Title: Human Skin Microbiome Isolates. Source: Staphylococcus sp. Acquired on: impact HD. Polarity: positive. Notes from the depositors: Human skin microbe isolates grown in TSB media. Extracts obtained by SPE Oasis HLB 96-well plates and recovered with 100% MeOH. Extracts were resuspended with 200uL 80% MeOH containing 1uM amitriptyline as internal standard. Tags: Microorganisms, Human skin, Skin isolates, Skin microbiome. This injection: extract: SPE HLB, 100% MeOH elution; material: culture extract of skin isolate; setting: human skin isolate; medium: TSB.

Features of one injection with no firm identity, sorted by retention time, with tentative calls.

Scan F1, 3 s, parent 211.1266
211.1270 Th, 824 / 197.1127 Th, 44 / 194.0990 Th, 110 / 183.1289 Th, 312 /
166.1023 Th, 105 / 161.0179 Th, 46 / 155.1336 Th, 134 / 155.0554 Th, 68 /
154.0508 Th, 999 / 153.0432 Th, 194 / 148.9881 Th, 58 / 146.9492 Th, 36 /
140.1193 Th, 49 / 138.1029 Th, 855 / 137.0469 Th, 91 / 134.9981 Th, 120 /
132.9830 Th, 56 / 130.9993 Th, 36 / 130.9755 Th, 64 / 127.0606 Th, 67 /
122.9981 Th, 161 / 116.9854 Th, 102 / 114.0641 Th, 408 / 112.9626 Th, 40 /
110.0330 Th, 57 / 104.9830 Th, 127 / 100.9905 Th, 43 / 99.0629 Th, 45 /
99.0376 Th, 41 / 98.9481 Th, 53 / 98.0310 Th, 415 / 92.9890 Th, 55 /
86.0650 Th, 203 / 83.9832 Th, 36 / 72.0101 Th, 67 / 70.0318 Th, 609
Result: Precursor loses NH3 to 194.0990.

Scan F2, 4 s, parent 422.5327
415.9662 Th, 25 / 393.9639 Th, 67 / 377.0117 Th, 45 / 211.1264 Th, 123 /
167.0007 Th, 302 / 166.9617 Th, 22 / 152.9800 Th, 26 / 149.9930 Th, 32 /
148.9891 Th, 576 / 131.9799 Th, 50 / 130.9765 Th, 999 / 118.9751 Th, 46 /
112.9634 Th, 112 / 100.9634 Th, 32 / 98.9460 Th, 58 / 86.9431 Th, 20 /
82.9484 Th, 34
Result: Reads as inorganic or metal-containing ion. (p = 0.80)

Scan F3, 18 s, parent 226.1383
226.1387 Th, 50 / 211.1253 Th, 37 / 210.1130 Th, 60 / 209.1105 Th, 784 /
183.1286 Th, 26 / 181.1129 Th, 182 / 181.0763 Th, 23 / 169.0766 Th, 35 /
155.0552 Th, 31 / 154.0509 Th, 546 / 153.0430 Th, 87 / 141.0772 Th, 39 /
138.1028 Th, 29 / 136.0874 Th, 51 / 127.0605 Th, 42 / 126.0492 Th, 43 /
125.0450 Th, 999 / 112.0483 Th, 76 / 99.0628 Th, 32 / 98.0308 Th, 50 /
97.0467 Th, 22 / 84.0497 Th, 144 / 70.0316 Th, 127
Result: Precursor loses NH3 to 209.1105. Small ions: 136.0874 C7H10N3+.

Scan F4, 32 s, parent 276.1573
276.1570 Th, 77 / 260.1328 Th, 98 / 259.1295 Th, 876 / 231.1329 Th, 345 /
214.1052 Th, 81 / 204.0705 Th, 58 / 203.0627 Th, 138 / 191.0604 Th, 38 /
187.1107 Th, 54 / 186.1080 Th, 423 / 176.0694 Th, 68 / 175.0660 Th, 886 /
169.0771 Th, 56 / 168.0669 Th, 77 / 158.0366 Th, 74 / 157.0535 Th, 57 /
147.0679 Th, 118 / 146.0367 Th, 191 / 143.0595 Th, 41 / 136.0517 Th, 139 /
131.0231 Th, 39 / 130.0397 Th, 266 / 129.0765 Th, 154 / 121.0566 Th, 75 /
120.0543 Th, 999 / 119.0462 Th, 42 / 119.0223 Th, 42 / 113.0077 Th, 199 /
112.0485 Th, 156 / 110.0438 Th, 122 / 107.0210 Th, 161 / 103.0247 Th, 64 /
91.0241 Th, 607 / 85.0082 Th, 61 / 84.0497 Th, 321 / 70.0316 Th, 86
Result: Precursor loses NH3 to 259.1295.

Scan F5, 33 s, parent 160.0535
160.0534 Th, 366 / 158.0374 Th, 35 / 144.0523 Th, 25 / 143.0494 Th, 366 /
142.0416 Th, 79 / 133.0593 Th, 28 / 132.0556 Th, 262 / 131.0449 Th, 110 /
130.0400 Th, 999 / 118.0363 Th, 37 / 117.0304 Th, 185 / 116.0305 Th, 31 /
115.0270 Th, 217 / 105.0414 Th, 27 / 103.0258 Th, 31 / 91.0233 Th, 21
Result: Unknown.

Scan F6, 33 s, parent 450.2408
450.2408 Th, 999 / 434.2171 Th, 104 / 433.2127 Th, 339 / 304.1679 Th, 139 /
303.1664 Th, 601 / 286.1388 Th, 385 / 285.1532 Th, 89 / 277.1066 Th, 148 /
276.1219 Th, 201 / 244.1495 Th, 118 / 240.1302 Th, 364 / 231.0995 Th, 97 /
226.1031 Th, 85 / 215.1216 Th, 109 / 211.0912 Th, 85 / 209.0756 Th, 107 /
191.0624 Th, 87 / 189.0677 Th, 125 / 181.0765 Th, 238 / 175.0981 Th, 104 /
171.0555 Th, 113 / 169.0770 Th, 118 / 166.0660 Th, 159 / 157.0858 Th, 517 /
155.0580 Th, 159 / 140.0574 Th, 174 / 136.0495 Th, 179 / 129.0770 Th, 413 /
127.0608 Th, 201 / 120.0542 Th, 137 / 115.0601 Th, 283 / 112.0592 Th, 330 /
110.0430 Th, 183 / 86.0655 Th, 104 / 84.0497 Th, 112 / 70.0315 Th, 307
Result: Precursor loses NH3 to 433.2127. Small ions: 157.0858 C8H13O3+.

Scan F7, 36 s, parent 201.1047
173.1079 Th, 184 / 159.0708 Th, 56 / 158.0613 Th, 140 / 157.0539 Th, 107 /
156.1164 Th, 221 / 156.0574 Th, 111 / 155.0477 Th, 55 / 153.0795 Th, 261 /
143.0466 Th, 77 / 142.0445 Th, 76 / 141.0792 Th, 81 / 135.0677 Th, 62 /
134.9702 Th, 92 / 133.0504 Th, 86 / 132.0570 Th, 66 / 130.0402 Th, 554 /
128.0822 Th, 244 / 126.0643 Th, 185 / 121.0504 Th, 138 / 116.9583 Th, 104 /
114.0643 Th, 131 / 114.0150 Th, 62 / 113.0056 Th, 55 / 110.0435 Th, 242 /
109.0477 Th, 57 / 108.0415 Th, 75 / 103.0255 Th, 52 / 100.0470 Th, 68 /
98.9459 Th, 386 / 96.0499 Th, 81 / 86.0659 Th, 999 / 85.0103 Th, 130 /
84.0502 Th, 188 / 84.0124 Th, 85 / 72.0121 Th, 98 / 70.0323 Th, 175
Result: Small ions: 173.1079 C11H13N2+.

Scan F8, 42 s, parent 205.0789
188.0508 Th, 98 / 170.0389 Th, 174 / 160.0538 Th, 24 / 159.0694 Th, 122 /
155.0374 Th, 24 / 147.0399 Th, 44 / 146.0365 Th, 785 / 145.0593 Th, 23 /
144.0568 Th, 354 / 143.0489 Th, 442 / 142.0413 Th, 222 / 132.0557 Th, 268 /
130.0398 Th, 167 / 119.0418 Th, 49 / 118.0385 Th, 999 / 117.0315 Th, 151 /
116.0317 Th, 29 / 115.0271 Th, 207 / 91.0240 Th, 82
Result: No annotation.

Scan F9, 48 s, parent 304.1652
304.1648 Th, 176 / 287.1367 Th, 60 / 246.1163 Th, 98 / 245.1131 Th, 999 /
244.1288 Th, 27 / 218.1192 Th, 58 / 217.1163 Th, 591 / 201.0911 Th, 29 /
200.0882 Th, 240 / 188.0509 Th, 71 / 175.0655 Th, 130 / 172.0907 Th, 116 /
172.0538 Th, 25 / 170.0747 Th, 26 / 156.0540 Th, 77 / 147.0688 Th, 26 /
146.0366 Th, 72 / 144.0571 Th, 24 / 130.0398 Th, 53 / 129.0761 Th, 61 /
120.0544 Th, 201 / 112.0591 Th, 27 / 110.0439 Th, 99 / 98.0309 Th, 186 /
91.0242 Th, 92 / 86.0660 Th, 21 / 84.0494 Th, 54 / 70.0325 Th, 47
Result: Likely magnesium adduct ion: MgC14H29O3Cl+. (p = 0.91)

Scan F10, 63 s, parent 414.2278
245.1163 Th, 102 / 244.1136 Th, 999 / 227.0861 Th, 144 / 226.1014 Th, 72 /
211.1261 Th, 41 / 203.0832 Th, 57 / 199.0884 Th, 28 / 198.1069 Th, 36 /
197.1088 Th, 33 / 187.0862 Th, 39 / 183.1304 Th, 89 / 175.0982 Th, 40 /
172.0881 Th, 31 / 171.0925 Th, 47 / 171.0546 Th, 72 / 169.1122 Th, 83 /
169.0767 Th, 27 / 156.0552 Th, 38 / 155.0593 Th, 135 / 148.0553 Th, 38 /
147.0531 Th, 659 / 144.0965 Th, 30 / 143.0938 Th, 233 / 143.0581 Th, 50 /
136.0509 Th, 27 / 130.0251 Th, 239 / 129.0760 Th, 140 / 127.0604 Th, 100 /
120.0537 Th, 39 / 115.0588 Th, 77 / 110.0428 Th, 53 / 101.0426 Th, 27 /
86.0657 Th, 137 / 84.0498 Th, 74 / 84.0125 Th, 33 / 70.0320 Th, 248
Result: Likely magnesium adduct ion: MgC18H36N3O4S+. (p = 0.63)

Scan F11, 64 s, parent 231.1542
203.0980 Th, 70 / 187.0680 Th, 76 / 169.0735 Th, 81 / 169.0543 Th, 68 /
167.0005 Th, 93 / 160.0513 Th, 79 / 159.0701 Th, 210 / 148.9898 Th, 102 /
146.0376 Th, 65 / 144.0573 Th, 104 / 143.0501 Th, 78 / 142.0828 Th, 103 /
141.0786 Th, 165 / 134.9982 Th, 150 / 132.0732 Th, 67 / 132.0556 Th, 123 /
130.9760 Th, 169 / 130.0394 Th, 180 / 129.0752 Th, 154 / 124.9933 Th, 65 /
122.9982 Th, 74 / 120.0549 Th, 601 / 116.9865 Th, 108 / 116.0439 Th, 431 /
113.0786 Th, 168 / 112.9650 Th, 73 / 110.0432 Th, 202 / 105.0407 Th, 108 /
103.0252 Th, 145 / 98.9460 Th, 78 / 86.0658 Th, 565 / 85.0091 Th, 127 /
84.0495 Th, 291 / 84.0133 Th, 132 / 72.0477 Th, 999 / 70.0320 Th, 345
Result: Unassigned.

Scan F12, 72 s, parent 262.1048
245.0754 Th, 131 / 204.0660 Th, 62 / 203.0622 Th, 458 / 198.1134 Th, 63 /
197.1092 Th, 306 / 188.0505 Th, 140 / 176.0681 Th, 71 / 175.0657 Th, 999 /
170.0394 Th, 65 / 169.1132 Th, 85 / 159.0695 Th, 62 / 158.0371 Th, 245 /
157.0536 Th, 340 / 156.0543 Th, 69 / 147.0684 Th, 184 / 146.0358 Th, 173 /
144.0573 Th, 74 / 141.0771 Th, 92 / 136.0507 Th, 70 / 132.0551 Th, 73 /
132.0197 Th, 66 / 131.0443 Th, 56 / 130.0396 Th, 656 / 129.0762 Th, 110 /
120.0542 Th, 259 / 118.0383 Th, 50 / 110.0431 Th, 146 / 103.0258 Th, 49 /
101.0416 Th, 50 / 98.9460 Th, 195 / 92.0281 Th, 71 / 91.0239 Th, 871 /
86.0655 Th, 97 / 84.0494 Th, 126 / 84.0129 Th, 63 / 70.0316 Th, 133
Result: Small ions: 141.0771 C5H9N4O+, 130.0396 C7H4N3+.

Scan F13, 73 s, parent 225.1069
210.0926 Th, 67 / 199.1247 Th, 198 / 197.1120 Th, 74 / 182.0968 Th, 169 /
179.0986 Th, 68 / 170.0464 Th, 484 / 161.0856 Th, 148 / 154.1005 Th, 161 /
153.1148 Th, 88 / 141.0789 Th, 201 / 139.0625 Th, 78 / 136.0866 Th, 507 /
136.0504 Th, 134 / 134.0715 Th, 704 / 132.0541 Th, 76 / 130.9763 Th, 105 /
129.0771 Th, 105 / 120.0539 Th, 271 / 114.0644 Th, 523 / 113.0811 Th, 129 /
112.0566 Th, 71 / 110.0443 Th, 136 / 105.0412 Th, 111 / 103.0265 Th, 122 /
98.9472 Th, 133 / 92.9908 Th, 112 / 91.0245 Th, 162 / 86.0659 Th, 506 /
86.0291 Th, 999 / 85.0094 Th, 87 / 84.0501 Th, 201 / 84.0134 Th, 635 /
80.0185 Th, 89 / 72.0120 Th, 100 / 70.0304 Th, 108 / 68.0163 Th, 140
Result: No confident match or formula.

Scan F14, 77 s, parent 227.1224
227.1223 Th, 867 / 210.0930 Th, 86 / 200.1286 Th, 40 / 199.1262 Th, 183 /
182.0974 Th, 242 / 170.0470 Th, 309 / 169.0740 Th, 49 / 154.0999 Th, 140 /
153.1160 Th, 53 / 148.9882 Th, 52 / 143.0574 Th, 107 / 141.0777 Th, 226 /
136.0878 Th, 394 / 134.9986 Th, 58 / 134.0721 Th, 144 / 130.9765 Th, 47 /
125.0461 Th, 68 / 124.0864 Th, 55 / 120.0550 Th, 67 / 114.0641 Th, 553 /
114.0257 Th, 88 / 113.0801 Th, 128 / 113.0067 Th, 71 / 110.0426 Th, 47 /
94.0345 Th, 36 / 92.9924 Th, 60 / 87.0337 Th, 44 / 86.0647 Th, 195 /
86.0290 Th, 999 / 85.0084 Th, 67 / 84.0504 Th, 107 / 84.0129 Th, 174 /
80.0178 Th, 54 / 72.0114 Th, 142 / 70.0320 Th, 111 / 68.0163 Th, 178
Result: The ion at 114.0641 would be the monomer if this is a proton-bound dimer. Precursor loses CO to 199.1262.

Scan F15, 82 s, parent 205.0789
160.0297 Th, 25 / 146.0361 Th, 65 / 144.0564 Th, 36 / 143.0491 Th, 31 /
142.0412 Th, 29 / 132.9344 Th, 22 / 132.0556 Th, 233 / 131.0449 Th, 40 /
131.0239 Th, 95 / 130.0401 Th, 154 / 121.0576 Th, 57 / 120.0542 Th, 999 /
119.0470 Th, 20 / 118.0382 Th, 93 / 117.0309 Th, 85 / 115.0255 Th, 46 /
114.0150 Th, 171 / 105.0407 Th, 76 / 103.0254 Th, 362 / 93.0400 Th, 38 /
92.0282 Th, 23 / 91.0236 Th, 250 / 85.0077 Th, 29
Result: Precursor loses C3H9NO2 to 114.0150.

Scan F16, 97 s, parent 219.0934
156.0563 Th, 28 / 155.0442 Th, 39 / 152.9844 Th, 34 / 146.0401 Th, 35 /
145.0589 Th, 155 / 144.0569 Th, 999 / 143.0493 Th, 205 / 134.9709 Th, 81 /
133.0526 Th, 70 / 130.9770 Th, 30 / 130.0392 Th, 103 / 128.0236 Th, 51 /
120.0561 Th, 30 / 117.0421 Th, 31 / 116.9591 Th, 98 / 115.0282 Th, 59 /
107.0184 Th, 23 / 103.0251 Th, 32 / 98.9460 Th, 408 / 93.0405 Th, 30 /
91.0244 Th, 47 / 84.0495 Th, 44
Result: Reads as inorganic or metal-containing ion. A better scan would help confirm this. (p = 0.78)
